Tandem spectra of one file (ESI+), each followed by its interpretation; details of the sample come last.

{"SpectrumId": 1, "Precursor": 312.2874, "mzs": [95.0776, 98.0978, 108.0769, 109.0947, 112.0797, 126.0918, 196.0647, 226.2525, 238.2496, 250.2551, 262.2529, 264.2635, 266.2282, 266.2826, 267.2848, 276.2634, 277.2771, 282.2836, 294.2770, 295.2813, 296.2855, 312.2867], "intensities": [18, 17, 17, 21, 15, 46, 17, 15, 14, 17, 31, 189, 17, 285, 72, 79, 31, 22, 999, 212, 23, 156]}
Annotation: The ion is C19H38NO2+. This scan alone may not settle the call. Estimated probability 0.97. Elutes at 5.3 min.
Peak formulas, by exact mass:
  m/z 126.0918 C7H12NO+ (C12H26O lost)
  m/z 266.2826 C18H36N+ (CH2O2 lost)
  m/z 294.2770 C19H36NO+ (H2O lost)
  m/z 312.2867 C19H38NO2+ precursor

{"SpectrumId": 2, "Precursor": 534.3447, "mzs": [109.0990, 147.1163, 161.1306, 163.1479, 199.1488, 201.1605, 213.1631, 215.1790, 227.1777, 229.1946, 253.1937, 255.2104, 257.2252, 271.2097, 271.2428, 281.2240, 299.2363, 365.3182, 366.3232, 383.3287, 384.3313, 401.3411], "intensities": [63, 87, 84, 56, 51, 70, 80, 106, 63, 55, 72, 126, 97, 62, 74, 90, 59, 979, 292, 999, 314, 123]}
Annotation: Ion formula probably C27H52NO7S+. Estimated probability 0.69. Elutes at 5.3 min.
Peak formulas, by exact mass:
  m/z 109.0990 C8H13+
  m/z 147.1163 C11H15+
  m/z 161.1306 C12H17+
  m/z 163.1479 C12H19+
  m/z 201.1605 C15H21+
  m/z 213.1631 C16H21+
  m/z 215.1790 C16H23+
  m/z 227.1777 C17H23+
  m/z 253.1937 C19H25+
  m/z 257.2252 C19H29+
  m/z 271.2097 C16H31OS+
  m/z 281.2240 C21H29+
  m/z 299.2363 C18H35OS+
  m/z 365.3182 C24H45S+ (C3H7NO7 lost)
  m/z 383.3287 C24H47OS+ (C3H5NO6 lost)
  m/z 401.3411 C24H49O2S+ (C3H3NO5 lost)

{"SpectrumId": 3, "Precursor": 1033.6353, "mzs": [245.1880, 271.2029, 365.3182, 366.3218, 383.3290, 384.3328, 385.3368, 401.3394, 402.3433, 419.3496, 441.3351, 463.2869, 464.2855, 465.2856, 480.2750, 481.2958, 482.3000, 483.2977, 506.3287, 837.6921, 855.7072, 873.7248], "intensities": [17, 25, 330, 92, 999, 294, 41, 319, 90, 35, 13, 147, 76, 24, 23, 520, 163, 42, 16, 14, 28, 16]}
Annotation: Ion formula probably C54H97O14S2+. Estimated probability 0.57. Elutes at 5.3 min.

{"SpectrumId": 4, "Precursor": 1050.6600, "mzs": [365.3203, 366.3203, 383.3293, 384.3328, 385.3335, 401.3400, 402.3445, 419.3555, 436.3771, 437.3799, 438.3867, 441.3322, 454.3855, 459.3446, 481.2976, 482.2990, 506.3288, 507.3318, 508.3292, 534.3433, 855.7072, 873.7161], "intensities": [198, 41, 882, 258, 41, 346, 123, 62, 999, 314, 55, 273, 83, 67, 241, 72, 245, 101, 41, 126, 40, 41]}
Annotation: Ion C54H100NO14S2+, likely [2M+NH4]+ of C27H48O7S; structure open. Class: Steroids and steroid derivatives. This ion alone may not settle the call. Estimated probability 0.86. Elutes at 5.3 min.
Peak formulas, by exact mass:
  m/z 436.3771 C27H50NO3+
  m/z 441.3322 C29H45O3+
  m/z 454.3855 C27H52NO4+

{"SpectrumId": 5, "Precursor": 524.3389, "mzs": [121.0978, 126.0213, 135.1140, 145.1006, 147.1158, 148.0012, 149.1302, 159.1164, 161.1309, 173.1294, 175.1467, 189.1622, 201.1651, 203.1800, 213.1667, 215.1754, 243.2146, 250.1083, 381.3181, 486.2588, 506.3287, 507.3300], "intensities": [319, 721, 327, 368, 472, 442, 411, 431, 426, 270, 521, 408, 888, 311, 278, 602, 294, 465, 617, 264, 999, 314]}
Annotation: [M+H-H2O]+ of C29H51NO6S; a weak lead is 3alpha,7alpha-dihydroxy-5beta-cholestan-26-oyl taurine, CC(CCCC(C)C1CCC2C3C(O)CC4CC(O)CCC4(C)C3CCC12C)C(=O)NCCS(=O)(=O)O or something close to it. Class: Steroids and steroid derivatives. Estimated probability 0.51. Elutes at 5.4 min.
Possible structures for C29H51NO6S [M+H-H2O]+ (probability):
  3alpha,7alpha-dihydroxy-5beta-cholestan-26-oyl taurine, CC(CCCC(C)C1CCC2C3C(O)CC4CC(O)CCC4(C)C3CCC12C)C(=O)NCCS(=O)(=O)O (0.41)
  other (0.59)
Peak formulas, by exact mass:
  m/z 126.0213 C2H8NO3S+
  m/z 145.1006 C11H13+
  m/z 147.1158 C11H15+
  m/z 149.1302 C11H17+
  m/z 159.1164 C12H15+
  m/z 161.1309 C12H17+
  m/z 175.1467 C13H19+
  m/z 189.1622 C14H21+
  m/z 201.1651 C12H25S+
  m/z 213.1667 C13H25S+
  m/z 243.2146 C15H31S+
  m/z 381.3181 C24H45OS+ (C5H5NO4 lost)
  m/z 506.3287 C29H48NO4S+ (H2O lost)

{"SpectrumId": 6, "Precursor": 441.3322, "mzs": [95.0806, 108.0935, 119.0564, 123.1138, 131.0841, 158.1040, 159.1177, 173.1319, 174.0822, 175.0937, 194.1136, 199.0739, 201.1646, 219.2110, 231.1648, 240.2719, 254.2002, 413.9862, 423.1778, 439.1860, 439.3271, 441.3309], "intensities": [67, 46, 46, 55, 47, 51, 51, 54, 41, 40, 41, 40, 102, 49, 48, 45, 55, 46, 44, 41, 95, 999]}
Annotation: Ion formula probably C27H46NaO3+. This scan alone may not settle the call. Elutes at 5.4 min.

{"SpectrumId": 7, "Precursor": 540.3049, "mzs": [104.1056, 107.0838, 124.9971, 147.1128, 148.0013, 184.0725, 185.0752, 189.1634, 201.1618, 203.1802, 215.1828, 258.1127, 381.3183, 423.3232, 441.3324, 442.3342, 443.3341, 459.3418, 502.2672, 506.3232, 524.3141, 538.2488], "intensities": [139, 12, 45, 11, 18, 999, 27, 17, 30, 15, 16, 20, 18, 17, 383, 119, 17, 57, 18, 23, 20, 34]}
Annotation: The ion is C26H48NNaO7P+. Class: Glycerophospholipids. This scan alone may not settle the call. Estimated probability 0.97. Elutes at 5.5 min.
Peak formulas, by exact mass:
  m/z 104.1056 C5H14NO+

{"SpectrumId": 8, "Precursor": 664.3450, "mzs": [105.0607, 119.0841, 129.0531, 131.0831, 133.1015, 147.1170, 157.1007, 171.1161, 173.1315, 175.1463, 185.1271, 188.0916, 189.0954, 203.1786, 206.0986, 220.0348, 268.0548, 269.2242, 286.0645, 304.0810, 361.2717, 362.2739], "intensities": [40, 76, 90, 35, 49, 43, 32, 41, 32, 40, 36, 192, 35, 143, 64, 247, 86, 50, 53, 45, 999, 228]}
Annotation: Ion C31H55NO12P+, likely [M+H]+ of C31H54NO12P; structure open. Estimated probability 0.78. Elutes at 5.5 min.
Possible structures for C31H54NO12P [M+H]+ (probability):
  CCCCCC=CCC=CCC=CCC=CCCCC(=O)OC(CO)COP(=O)(O)OCCNCC1(O)OCC(O)C(O)C1O (in silico) (0.15)
  CCCCCC=CCC=CCC=CCC=CCCCC(=O)OCC(O)COP(=O)(O)OCCNCC1(O)OCC(O)C(O)C1O (in silico) (0.05)
  other (0.80)
Peak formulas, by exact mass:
  m/z 119.0841 C9H11+
  m/z 129.0531 C6H9O3+
  m/z 133.1015 C10H13+
  m/z 147.1170 C11H15+
  m/z 171.1161 C13H15+
  m/z 188.0916 C8H14NO4+
  m/z 203.1786 C15H23+
  m/z 220.0348 C7H11NO5P+
  m/z 268.0548 C8H15NO7P+
  m/z 269.2242 C20H29+
  m/z 304.0810 C15H14NO6+
  m/z 361.2717 C23H37O3+

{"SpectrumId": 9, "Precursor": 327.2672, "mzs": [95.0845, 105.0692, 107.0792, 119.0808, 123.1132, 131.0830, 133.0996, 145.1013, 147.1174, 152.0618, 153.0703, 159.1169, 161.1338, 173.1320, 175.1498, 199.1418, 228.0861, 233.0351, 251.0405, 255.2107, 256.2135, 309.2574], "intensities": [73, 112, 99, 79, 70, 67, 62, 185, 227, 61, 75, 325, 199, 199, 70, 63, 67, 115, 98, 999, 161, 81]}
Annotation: Ion formula probably C23H35O+. Estimated probability 0.82. Elutes at 5.6 min.
Possible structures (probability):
  CC(=O)C(C)C1CCC2C3CC=C4CC(O)CCC4(C)C3CCC12C as [M+H-H2O]+ (0.11)
  CC(=O)C(C)C1CCC2C3CCC4CC(O)CCC4(C)C3CC(O)C12C as [M+H-2H2O]+ (in silico) (0.09)
  CC(=O)C(C)C1CCC2C3C(O)CC4CC(O)CCC4(C)C3CCC12C as [M+H-2H2O]+ (in silico) (0.04)
  other (0.76)
Peak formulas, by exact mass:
  m/z 95.0845 C7H11+
  m/z 105.0692 C8H9+
  m/z 133.0996 C10H13+ (C13H22O lost)
  m/z 145.1013 C11H13+ (C12H22O lost)
  m/z 147.1174 C11H15+ (C12H20O lost)
  m/z 153.0703 C12H9+ (C11H26O lost)
  m/z 159.1169 C12H15+ (C11H20O lost)
  m/z 173.1320 C13H17+ (C10H18O lost)
  m/z 255.2107 C19H27+ (C4H8O lost)
  m/z 309.2574 C23H33+ (H2O lost)

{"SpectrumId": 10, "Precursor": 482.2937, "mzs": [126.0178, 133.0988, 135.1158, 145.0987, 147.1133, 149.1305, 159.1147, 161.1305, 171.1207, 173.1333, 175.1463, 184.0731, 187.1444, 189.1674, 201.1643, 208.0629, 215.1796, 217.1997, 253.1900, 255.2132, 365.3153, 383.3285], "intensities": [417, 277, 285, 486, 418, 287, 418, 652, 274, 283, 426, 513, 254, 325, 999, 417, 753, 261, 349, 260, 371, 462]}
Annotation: Low-mass fragments fit 126.0178 C5H4NO3+. No formula scored well. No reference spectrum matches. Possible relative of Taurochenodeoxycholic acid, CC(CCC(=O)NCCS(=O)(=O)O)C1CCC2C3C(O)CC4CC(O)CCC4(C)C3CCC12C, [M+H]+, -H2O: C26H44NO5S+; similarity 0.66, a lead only. Elutes at 5.6 min.

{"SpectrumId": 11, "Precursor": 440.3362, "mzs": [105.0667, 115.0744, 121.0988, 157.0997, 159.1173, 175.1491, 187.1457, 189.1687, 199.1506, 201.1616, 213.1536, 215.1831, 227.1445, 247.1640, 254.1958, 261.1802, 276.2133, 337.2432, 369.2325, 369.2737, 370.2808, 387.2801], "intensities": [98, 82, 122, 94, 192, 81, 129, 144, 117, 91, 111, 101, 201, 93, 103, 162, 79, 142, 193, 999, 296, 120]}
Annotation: Ion C25H46NO5+, likely [M+NH4]+ of C25H42O5; structure open. Estimated probability 0.81. Elutes at 5.6 min.
Possible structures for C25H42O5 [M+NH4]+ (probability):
  Cholic Acid, Methyl Ester, COC(=O)CCC(C)C1CCC2C3C(O)CC4CC(O)CCC4(C)C3CC(O)C12C (0.21)
  CC(CC(C)C1CCC2C3C(O)CC4CC(O)CCC4(C)C3CC(O)C12C)C(=O)O (0.17)
  CCC12C(O)CC3C(C(O)CC4CC(O)CCC43C)C1CCC2C(C)CCC(=O)O (0.12)
  other (0.50)
Peak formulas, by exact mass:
  m/z 115.0744 C6H11O2+
  m/z 121.0988 C9H13+
  m/z 157.0997 C12H13+
  m/z 159.1173 C12H15+
  m/z 187.1457 C14H19+
  m/z 201.1616 C15H21+
  m/z 276.2133 C14H30NO4+ (C11H16O lost)
  m/z 369.2737 C25H37O2+ (H9NO3 lost)

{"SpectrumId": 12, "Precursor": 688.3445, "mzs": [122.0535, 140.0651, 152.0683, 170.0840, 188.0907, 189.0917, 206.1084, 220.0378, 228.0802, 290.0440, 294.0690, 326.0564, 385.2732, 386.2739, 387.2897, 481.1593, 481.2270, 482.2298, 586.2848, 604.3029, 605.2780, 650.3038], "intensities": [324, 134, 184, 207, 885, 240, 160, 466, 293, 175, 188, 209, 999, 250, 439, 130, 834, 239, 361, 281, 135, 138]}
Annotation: [M+H]+ of C33H54NO12P; a weak lead is CCC=CCC=CCC=CCC=CCC=CCC=CCCC(=O)OC(CO)COP(=O)(O)OCCNCC1(O)OCC(O)C(O)C1O or something close to it. This scan alone may not settle the call. Estimated probability 0.50. Elutes at 5.6 min.
Possible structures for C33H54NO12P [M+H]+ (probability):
  CCC=CCC=CCC=CCC=CCC=CCC=CCCC(=O)OC(CO)COP(=O)(O)OCCNCC1(O)OCC(O)C(O)C1O (0.27)
  CCC=CCC=CCC=CCC=CCC=CCC=CCCC(=O)OCC(O)COP(=O)(O)OCCNCC1(O)OCC(O)C(O)C1O (0.24)
  other (0.49)
Peak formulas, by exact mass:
  m/z 152.0683 C8H10NO2+
  m/z 188.0907 C8H14NO4+
  m/z 228.0802 C17H10N+
  m/z 385.2732 C25H37O3+
  m/z 387.2897 C25H39O3+

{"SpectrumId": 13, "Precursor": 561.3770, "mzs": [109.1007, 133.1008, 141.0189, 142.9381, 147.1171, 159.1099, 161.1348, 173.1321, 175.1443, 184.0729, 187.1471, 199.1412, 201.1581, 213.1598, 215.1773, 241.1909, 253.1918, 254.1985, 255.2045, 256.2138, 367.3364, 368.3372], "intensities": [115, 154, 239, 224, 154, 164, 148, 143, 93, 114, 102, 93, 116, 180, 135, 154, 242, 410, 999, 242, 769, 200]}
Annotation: Ion formula probably C33H53O7+. This scan alone may not settle the call. Much of the strong signal is not assigned to this ion. Elutes at 5.7 min.

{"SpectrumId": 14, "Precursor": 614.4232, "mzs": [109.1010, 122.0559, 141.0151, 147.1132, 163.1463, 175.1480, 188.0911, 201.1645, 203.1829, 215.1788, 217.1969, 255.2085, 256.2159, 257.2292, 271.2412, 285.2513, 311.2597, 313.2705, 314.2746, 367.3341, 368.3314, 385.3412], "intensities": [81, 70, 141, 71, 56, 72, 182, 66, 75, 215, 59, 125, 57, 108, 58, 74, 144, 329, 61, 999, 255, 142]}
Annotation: Ion formula probably C33H60NO9+. This scan alone may not settle the call. Elutes at 5.7 min.

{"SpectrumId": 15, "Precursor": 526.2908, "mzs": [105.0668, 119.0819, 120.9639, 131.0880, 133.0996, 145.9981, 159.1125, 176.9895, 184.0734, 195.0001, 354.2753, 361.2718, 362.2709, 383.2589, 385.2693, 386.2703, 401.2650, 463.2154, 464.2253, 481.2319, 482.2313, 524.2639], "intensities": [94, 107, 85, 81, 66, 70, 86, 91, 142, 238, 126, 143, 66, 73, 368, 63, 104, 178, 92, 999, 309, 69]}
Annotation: Ion formula probably C27H45NO7P+. Class: Glycerophospholipids. Estimated probability 0.84. Elutes at 5.7 min.
Peak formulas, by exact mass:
  m/z 133.0996 C10H13+
  m/z 145.9981 C4H5NO3P+
  m/z 361.2718 C23H37O3+ (C4H8NO4P lost)
  m/z 383.2589 C25H35O3+ (C2H10NO4P lost)
  m/z 481.2319 C25H38O7P+ (C2H7N lost)
  m/z 482.2313 C24H37NO7P+ (C3H8 lost)

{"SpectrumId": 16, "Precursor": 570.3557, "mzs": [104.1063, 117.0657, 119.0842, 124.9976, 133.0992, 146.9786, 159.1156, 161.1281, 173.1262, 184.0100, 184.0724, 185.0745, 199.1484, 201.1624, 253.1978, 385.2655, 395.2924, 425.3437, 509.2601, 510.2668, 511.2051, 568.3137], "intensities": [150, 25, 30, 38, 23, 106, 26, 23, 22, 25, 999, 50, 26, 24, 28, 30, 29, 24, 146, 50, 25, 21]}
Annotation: Ion C30H53NO7P+, likely [M+H]+ of C30H52NO7P; structure open. Class: Glycerophospholipids. This scan alone may not settle the call. Estimated probability 0.88. Elutes at 6.0 min.
Peak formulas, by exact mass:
  m/z 104.1063 C5H14NO+
  m/z 184.0724 C5H15NO4P+

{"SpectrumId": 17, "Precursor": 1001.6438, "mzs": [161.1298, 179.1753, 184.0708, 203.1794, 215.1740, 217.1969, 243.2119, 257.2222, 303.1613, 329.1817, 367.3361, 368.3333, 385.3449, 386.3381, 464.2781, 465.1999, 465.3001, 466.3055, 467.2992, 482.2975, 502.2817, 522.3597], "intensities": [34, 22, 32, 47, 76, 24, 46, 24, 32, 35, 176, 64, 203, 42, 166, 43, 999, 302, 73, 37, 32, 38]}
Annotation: Ion formula probably C54H97O12S2+. Class: Steroids and steroid derivatives. Estimated probability 0.77. Elutes at 6.1 min.
Possible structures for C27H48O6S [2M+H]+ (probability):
  CC(C)C(CCC(C)C1CCC2C3C(O)CC4CC(O)CCC4(C)C3CCC12C)OS(=O)(=O)O (0.10)
  CC(CCCC(C)C1CCC2C3C(O)CC4CC(O)CCC4(C)C3CCC12C)COS(=O)(=O)O (in silico) (0.07)
  other (0.83)
Peak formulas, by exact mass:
  m/z 203.1794 C15H23+
  m/z 243.2119 C15H31S+

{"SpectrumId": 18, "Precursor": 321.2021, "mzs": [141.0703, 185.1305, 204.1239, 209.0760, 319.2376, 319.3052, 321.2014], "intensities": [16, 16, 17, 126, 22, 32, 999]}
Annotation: Ion formula probably C17H30NaO4+. This scan alone may not settle the call. Estimated probability 0.73. Elutes at 6.2 min.
Possible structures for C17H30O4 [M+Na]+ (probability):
  2-dodecyl-3-methylbut-2-enedioic acid, CCCCCCCCCCCCC(C(=O)O)=C(C)C(=O)O (0.10)
  other (0.90)
Peak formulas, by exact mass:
  m/z 141.0703 C11H9+ (C6H21NaO4 lost)
  m/z 209.0760 C9H14NaO4+ (C8H16 lost)
  m/z 321.2014 C17H30NaO4+ precursor

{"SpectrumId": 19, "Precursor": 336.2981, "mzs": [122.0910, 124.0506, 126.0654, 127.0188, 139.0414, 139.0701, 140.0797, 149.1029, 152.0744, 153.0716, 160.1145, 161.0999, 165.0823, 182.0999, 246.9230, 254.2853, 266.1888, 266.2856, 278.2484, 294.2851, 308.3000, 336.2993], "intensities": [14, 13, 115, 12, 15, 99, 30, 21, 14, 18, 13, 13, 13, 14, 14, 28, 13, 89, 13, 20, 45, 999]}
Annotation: Ion formula probably C20H38N3O+. This scan alone may not settle the call. Elutes at 6.2 min.

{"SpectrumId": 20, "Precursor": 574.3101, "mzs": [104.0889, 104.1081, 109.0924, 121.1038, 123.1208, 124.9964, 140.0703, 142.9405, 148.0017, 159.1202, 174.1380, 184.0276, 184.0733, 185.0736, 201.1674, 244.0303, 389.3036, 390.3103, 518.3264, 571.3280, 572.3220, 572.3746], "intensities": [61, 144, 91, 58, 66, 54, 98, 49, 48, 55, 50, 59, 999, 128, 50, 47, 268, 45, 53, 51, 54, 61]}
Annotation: Ion formula probably C28H49NO9P+. This scan alone may not settle the call. Estimated probability 0.80. Elutes at 6.3 min.
Peak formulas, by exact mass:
  m/z 140.0703 C7H10NO2+
  m/z 389.3036 C25H41O3+ (C3H8NO6P lost)
  m/z 390.3103 C21H45NO3P+ (C7H4O6 lost)

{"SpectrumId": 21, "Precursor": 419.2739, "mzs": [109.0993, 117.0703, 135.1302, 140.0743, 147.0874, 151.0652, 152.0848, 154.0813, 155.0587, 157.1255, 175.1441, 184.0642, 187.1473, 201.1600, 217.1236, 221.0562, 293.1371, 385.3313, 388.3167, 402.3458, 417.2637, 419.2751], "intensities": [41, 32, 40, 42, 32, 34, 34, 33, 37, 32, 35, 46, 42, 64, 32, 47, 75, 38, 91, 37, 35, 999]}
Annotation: Ion formula probably C25H39O5+. This scan alone may not settle the call. Elutes at 6.5 min.

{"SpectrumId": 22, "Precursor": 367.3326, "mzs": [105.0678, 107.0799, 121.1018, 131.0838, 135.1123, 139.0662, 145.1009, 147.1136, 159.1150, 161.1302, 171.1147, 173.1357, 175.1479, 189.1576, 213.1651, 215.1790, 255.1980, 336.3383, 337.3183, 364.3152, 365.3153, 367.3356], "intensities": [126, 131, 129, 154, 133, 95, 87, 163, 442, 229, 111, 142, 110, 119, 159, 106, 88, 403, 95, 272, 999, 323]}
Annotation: The ion is C27H43+. This scan alone may not settle the call. Elutes at 6.6 min.

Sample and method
Source given for the study: animalia
Instrument: maXis
Preparation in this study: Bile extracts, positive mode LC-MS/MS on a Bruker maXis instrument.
Method: positive mode LC-MS/MS, maXis
Material: bile
Project: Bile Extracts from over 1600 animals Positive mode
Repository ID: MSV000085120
